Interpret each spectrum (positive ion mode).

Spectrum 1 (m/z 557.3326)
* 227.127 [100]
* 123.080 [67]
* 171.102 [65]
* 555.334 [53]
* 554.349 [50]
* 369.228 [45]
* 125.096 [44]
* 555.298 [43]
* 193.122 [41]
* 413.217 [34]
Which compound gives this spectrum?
Low-mass fragments fit 171.102 C9H15O3+, 125.096 C8H13O+, 123.080 C8H11O+. Ranked ion formulas (unconfirmed): C30H45N4O6+ 0.13. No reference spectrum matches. Observed at 7.5 min.

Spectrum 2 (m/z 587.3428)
* 227.128 [100] <C12H19O4+>
* 125.096 [66] <C8H13O+>
* 171.101 [59] <C9H15O3+>
* 585.369 [49]
* 399.240 [46]
* 397.223 [28]
* 415.235 [24]
* 189.114 [24]
* 400.243 [19]
* 569.332 [18] <C30H49O10+ (loss of H2O)>
What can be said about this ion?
Ion formula probably C30H51O11+. This spectrum alone may not be enough to confirm it. Observed at 7.6 min.

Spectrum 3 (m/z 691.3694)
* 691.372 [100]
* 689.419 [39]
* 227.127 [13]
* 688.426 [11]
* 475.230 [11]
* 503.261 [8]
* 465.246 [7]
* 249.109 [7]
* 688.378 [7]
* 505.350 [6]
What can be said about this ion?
Formula: undetermined. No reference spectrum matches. Observed at 7.6 min.

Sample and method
Sample origin: Homo sapiens
Mass spectrometer: maXis
Preparation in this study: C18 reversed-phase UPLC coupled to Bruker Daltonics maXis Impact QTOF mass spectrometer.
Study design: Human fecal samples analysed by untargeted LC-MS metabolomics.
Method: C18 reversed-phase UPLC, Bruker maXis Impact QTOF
Material: feces
Title: ONR - Human- QTOF
Keywords: human, fecal
MassIVE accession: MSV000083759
